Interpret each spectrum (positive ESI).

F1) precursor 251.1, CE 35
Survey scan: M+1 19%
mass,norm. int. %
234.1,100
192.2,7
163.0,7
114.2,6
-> Ion formula probably C13H19N2O3+. A better scan would help confirm this. Estimated probability 0.72. Retention time: 14.7 min.

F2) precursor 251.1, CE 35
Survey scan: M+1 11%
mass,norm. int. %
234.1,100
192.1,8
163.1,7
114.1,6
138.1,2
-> Ion formula probably C13H19N2O3+. A better scan would help confirm this. Estimated probability 0.72. Retention time: 14.9 min.

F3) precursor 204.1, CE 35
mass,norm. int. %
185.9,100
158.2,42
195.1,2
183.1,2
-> Ion formula probably C8H14NO5+. A better scan would help confirm this. Retention time: 16.8 min.

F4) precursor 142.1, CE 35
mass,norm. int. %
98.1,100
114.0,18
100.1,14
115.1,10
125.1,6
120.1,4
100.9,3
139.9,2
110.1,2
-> Ion formula probably C6H12N3O+. A better scan would help confirm this. Retention time: 14.5 min.

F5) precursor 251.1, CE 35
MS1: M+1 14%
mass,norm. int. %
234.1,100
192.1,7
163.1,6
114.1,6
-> Ion formula probably C13H19N2O3+. A better scan would help confirm this. Estimated probability 0.72. Retention time: 14.8 min.

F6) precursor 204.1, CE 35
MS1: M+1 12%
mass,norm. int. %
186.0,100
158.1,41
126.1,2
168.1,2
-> Ion formula probably C8H14NO5+. A better scan would help confirm this. Retention time: 16.9 min.

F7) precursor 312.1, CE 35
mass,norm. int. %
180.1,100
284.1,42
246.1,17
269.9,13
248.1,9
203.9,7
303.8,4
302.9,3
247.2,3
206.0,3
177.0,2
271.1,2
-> Ion formula probably C12H18N5O5+. A better scan would help confirm this. Retention time: 14.5 min.

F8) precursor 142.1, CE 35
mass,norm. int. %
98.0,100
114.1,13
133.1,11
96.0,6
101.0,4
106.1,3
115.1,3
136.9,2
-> Ion formula probably C6H12N3O+. A better scan would help confirm this. Estimated probability 0.71. Retention time: 14.7 min.
Candidates for C6H11N3O [M+H]+, with the chance of each: Histidinol, NC(CO)Cc1c[nH]cn1: 0.07 | Cc1nn(C)c(CO)c1N (in silico): 0.03 | (4-amino-1,5-dimethylimidazol-2-yl)methanol, Cc1c(N)nc(CO)n1C: 0.03 | not listed: 0.87

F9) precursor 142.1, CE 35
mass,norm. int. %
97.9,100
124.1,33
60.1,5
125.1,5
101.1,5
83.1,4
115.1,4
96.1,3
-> Ion formula probably C6H12N3O+. A better scan would help confirm this. Retention time: 14.4 min.

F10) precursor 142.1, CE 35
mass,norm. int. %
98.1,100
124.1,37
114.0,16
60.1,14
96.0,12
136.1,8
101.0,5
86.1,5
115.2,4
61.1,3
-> Ion formula probably C6H12N3O+. A better scan would help confirm this. Retention time: 14.5 min.

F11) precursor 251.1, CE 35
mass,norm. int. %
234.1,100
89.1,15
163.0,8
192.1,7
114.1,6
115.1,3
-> Ion formula probably C13H19N2O3+. A better scan would help confirm this. Retention time: 14.7 min.

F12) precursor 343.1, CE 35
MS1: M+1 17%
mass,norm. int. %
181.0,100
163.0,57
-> Ion formula probably C15H19O9+. Estimated probability 0.68. Retention time: 16.2 min.
Candidates for C15H18O9 [M+H]+, with the chance of each: Caffeic acid hexoside, O=C(C=Cc1ccc(O)c(O)c1)OC1OC(CO)C(O)C(O)C1O: 0.26 | Glucocaffeic acid, O=C(O)C=Cc1ccc(OC2OC(CO)C(O)C(O)C2O)c(O)c1: 0.11 | not listed: 0.63

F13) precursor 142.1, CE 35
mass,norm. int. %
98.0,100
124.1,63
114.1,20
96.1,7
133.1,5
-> Ion formula probably C6H12N3O+. A better scan would help confirm this. Retention time: 14.8 min.

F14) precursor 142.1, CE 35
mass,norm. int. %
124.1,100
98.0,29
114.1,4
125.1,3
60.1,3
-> Composition C6H12N3O+; not identified further. A better scan would help confirm this. Retention time: 15.2 min.

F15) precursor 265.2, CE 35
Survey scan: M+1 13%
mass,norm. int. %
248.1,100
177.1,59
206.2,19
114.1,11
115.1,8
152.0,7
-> Ion formula probably C14H21N2O3+. Retention time: 16.6 min.

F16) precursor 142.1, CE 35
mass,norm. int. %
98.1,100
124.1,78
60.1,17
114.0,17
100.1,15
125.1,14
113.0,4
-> Ion formula probably C6H12N3O+. A better scan would help confirm this. Retention time: 14.8 min.

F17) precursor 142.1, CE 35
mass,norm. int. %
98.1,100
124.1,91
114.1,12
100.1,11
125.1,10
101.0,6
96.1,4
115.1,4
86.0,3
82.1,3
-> Ion formula probably C6H12N3O+. A better scan would help confirm this. Retention time: 14.6 min.

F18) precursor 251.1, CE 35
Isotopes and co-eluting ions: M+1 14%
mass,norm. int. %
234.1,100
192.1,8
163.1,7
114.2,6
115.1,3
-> Ion formula probably C13H19N2O3+. A better scan would help confirm this. Estimated probability 0.72. Retention time: 14.8 min.

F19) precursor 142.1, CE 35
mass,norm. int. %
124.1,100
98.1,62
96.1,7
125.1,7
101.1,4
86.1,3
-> Ion formula probably C6H12N3O+. A better scan would help confirm this. Retention time: 14.7 min.

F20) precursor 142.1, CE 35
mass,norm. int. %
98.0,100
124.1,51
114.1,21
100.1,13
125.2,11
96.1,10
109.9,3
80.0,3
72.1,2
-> Ion formula probably C6H12N3O+. A better scan would help confirm this. Estimated probability 0.90. Retention time: 14.5 min.
Candidates for C6H11N3O [M+H]+, with the chance of each: Histidinol, NC(CO)Cc1c[nH]cn1: 0.16 | not listed: 0.84

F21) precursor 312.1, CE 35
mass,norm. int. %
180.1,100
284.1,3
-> Ion formula probably C12H18N5O5+. A better scan would help confirm this. Retention time: 14.5 min.

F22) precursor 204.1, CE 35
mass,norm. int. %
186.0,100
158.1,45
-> Ion formula probably C8H14NO5+. A better scan would help confirm this. Retention time: 16.8 min.

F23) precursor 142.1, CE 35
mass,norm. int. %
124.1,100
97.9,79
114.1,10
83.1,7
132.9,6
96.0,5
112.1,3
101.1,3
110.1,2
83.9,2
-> Ion formula probably C6H12N3O+. A better scan would help confirm this. Retention time: 14.6 min.

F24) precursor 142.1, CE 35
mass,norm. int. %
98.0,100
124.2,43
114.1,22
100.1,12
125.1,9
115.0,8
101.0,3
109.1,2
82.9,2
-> Ion formula probably C6H12N3O+. A better scan would help confirm this. Retention time: 14.7 min.

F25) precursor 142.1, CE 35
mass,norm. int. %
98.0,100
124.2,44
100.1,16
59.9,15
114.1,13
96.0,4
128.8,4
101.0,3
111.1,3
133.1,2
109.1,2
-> Ion formula probably C6H12N3O+. A better scan would help confirm this. Retention time: 14.4 min.

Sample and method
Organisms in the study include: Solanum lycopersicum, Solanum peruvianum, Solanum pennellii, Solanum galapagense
MS platform: LTQ-FT (Thermo Fisher Scientific)
Sample metadata: cultivar: LA1777; tissue: fruit; organism: Solanum habrochaites
Title: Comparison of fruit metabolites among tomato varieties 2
